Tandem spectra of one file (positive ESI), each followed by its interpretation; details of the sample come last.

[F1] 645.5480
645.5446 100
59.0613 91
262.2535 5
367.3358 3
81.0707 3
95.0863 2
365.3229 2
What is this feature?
Ion formula probably C39H74NaO5+. This scan alone may not settle the call. Elutes at 14.4 min.

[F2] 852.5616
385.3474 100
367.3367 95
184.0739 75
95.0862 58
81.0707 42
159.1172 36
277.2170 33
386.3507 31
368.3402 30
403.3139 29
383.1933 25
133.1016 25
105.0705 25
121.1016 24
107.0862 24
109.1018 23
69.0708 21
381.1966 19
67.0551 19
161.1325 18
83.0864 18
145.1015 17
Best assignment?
By mass alone: 121.1016 C9H13+, 109.1018 C8H13+, 107.0862 C8H11+, 105.0705 C8H9+, 95.0862 C7H11+, 83.0864 C6H11+, 81.0707 C6H9+, 69.0708 C5H9+, 67.0551 C5H7+. Elutes at 14.3 min.

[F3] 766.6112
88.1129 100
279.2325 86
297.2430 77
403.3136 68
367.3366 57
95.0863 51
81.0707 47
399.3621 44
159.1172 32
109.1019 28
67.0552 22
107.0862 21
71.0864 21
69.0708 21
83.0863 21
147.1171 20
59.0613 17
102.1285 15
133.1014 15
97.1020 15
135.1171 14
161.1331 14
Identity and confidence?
By mass alone: 161.1331 C12H17+, 109.1019 C8H13+, 107.0862 C8H11+, 102.1285 C6H16N+, 97.1020 C7H13+, 95.0863 C7H11+, 88.1129 C5H14N+, 83.0863 C6H11+, 81.0707 C6H9+, 71.0864 C5H11+, 69.0708 C5H9+, 67.0552 C5H7+, 59.0613 C2H7N2+. Elutes at 14.5 min.

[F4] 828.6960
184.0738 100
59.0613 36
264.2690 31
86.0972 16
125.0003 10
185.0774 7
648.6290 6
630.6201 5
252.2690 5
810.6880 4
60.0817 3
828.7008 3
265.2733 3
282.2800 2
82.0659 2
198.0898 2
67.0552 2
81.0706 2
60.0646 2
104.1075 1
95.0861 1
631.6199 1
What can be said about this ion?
By mass alone: 86.0972 C5H12N+, 59.0613 C2H7N2+. Elutes at 14.5 min.

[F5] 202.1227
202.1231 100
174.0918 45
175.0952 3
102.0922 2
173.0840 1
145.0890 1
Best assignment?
Tentatively 6-ethoxy-2,4-dimethylquinoline, CCOc1ccc2nc(C)cc(C)c2c1 (C13H15NO, [M+H]+). Elutes at 14.4 min.
Ranked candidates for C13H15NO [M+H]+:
0.66 6-ethoxy-2,4-dimethylquinoline, CCOc1ccc2nc(C)cc(C)c2c1
0.34 other
Fragment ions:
202.1231: C13H16NO+ precursor
174.0918: C11H12NO+ loss of C2H4

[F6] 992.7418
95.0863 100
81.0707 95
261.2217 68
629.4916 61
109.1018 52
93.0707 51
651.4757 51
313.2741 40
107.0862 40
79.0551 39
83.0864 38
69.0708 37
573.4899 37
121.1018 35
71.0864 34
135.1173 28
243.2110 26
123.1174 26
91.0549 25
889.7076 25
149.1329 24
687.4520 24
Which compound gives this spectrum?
By mass alone: 123.1174 C9H15+, 121.1018 C9H13+, 109.1018 C8H13+, 107.0862 C8H11+, 95.0863 C7H11+, 93.0707 C7H9+, 91.0549 C7H7+, 83.0864 C6H11+, 81.0707 C6H9+, 79.0551 C6H7+, 71.0864 C5H11+, 69.0708 C5H9+. Elutes at 14.4 min.

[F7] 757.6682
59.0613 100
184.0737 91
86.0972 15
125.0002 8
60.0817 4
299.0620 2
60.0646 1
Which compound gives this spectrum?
By mass alone: 86.0972 C5H12N+, 59.0613 C2H7N2+. Elutes at 14.4 min.

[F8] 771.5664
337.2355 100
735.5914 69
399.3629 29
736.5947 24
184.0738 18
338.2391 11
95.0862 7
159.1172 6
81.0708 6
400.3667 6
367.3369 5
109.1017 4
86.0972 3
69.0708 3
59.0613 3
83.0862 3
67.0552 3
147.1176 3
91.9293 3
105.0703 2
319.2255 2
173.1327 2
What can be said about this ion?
Mass differences fit HCl to 735.5914. By mass alone: 95.0862 C7H11+, 81.0708 C6H9+. Elutes at 14.5 min.

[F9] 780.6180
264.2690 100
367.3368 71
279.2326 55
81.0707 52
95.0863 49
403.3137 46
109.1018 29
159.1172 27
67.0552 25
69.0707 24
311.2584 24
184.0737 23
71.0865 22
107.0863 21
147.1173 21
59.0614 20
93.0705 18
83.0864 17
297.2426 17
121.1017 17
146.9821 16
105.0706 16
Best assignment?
Ion formula probably C47H83NNaO6+. Another ion of the same compound would help confirm this. Elutes at 14.4 min.
Fragment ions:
159.1172: C12H15+
147.1173: C11H15+
121.1017: C9H13+
109.1018: C8H13+
107.0863: C8H11+
105.0706: C8H9+
95.0863: C7H11+
93.0705: C7H9+
83.0864: C6H11+
81.0707: C6H9+
71.0865: C5H11+
69.0707: C5H9+
67.0552: C5H7+

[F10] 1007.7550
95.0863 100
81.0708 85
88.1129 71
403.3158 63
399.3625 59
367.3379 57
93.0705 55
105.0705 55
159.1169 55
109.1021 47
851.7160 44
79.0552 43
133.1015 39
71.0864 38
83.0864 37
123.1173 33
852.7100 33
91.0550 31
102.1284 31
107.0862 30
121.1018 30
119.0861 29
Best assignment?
By mass alone: 123.1173 C9H15+, 121.1018 C9H13+, 119.0861 C9H11+, 109.1021 C8H13+, 107.0862 C8H11+, 105.0705 C8H9+, 102.1284 C6H16N+, 95.0863 C7H11+, 93.0705 C7H9+, 91.0550 C7H7+, 88.1129 C5H14N+, 83.0864 C6H11+, 81.0708 C6H9+, 79.0552 C6H7+, 71.0864 C5H11+. Elutes at 14.5 min.

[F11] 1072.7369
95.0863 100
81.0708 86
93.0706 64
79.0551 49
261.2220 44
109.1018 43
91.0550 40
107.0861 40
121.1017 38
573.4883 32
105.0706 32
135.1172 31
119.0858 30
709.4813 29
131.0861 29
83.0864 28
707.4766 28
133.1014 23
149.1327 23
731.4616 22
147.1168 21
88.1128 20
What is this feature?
By mass alone: 131.0861 C10H11+, 121.1017 C9H13+, 109.1018 C8H13+, 107.0861 C8H11+, 105.0706 C8H9+, 95.0863 C7H11+, 93.0706 C7H9+, 91.0550 C7H7+, 88.1128 C5H14N+, 83.0864 C6H11+, 81.0708 C6H9+, 79.0551 C6H7+. Elutes at 14.4 min.

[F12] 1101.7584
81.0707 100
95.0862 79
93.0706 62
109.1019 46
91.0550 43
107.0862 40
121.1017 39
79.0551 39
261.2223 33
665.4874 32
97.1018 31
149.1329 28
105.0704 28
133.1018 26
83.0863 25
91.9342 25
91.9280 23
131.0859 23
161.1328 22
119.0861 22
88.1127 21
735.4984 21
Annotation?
By mass alone: 133.1018 C10H13+, 121.1017 C9H13+, 119.0861 C9H11+, 109.1019 C8H13+, 107.0862 C8H11+, 105.0704 C8H9+, 97.1018 C7H13+, 95.0862 C7H11+, 93.0706 C7H9+, 91.0550 C7H7+, 88.1127 C5H14N+, 83.0863 C6H11+, 81.0707 C6H9+, 79.0551 C6H7+. Elutes at 14.4 min.

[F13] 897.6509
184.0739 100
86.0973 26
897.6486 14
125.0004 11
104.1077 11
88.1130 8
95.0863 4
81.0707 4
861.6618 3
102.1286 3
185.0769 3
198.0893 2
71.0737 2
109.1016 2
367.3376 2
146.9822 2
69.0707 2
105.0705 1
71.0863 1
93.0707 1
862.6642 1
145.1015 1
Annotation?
By mass alone: 104.1077 C5H14NO+, 88.1130 C5H14N+, 86.0973 C5H12N+. Elutes at 14.4 min.

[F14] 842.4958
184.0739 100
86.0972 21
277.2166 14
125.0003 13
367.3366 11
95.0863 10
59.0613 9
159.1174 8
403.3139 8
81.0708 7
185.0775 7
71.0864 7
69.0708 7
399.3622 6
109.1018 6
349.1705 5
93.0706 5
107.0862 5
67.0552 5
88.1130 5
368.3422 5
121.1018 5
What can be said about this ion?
By mass alone: 109.1018 C8H13+, 107.0862 C8H11+, 95.0863 C7H11+, 93.0706 C7H9+, 86.0972 C5H12N+, 81.0708 C6H9+, 71.0864 C5H11+, 69.0708 C5H9+, 59.0613 C2H7N2+. Elutes at 14.4 min.

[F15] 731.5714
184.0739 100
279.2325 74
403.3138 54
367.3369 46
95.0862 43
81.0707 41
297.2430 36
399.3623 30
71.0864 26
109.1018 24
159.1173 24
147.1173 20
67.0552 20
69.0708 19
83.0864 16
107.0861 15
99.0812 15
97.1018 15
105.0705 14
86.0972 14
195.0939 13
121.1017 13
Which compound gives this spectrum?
By mass alone: 121.1017 C9H13+, 109.1018 C8H13+, 107.0861 C8H11+, 105.0705 C8H9+, 97.1018 C7H13+, 95.0862 C7H11+, 86.0972 C5H12N+, 83.0864 C6H11+, 81.0707 C6H9+, 71.0864 C5H11+, 69.0708 C5H9+, 67.0552 C5H7+. Formula candidates: C40H80N2O7P+ 0.28. Elutes at 14.5 min.

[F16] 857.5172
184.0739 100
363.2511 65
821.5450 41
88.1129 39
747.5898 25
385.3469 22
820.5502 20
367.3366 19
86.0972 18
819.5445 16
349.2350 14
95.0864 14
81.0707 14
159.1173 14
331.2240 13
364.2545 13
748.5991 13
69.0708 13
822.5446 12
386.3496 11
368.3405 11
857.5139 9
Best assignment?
Mass differences fit HCl to 821.5450. By mass alone: 95.0864 C7H11+, 88.1129 C5H14N+, 86.0972 C5H12N+, 81.0707 C6H9+, 69.0708 C5H9+. Elutes at 14.4 min.

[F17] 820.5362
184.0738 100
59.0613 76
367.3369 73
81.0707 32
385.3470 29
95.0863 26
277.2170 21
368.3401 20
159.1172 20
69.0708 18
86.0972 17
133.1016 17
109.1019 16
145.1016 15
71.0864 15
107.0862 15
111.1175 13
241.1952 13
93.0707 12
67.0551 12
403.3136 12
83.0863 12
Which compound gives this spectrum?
By mass alone: 111.1175 C8H15+, 109.1019 C8H13+, 107.0862 C8H11+, 95.0863 C7H11+, 93.0707 C7H9+, 86.0972 C5H12N+, 83.0863 C6H11+, 81.0707 C6H9+, 71.0864 C5H11+, 69.0708 C5H9+, 67.0551 C5H7+, 59.0613 C2H7N2+. Elutes at 14.3 min.

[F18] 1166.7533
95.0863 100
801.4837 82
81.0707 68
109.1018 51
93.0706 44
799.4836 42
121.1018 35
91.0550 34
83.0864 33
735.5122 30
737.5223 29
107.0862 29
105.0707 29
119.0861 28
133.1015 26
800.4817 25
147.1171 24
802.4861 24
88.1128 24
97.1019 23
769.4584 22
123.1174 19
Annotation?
By mass alone: 123.1174 C9H15+, 121.1018 C9H13+, 119.0861 C9H11+, 109.1018 C8H13+, 107.0862 C8H11+, 105.0707 C8H9+, 97.1019 C7H13+, 95.0863 C7H11+, 93.0706 C7H9+, 91.0550 C7H7+, 88.1128 C5H14N+, 83.0864 C6H11+, 81.0707 C6H9+. Elutes at 14.4 min.

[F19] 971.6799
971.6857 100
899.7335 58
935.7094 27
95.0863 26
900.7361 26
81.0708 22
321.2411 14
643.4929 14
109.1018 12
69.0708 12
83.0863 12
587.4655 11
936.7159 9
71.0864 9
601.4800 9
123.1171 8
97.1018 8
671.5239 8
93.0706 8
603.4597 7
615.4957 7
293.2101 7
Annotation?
Mass differences fit HCl to 935.7094. By mass alone: 109.1018 C8H13+, 97.1018 C7H13+, 95.0863 C7H11+, 93.0706 C7H9+, 83.0863 C6H11+, 81.0708 C6H9+, 71.0864 C5H11+, 69.0708 C5H9+. Elutes at 14.5 min.

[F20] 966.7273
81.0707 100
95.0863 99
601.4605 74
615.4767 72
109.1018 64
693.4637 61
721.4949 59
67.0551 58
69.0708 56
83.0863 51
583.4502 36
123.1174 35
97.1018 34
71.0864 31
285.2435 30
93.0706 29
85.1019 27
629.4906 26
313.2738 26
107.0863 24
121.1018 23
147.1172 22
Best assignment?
By mass alone: 123.1174 C9H15+, 121.1018 C9H13+, 109.1018 C8H13+, 107.0863 C8H11+, 97.1018 C7H13+, 95.0863 C7H11+, 93.0706 C7H9+, 85.1019 C6H13+, 83.0863 C6H11+, 81.0707 C6H9+, 71.0864 C5H11+, 69.0708 C5H9+, 67.0551 C5H7+. Elutes at 14.4 min.

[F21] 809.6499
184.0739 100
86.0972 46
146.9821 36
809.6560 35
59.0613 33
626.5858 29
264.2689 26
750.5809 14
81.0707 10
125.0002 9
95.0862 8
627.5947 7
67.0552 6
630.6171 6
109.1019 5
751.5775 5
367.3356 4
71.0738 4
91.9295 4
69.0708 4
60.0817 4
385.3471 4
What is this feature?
Ion formula probably C45H91N2NaO6P+. Elutes at 14.4 min.
Fragment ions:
809.6560: C45H91N2NaO6P+ precursor
751.5775: C41H81N2NaO6P+ loss of C4H10
750.5809: C42H82NNaO6P+ loss of C3H9N
109.1019: C8H13+
95.0862: C7H11+
86.0972: C5H12N+
81.0707: C6H9+
69.0708: C5H9+
67.0552: C5H7+
59.0613: C2H7N2+

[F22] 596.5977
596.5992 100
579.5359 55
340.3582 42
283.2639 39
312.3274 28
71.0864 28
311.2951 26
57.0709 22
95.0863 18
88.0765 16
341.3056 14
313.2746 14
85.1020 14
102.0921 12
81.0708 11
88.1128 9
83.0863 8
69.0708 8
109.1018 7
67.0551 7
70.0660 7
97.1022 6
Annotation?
Ion formula C38H78NO3+; adduct and structure open. This scan alone may not settle the call. Elutes at 14.5 min.
Fragment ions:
596.5992: C38H78NO3+ precursor
341.3056: C21H41O3+
340.3582: C22H46NO+
313.2746: C19H37O3+
312.3274: C20H42NO+
311.2951: C20H39O2+
283.2639: C18H35O2+
109.1018: C8H13+
97.1022: C7H13+
95.0863: C7H11+
85.1020: C6H13+
83.0863: C6H11+
81.0708: C6H9+
71.0864: C5H11+
69.0708: C5H9+
67.0551: C5H7+
57.0709: C4H9+

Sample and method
Sample origin: Homo sapiens
MS platform: Q-Exactive
Preparation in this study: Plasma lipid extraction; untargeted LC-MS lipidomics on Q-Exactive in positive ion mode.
Clinical group: normal control
Material: plasma
Method: positive mode LC-MS, Q-Exactive
Dataset: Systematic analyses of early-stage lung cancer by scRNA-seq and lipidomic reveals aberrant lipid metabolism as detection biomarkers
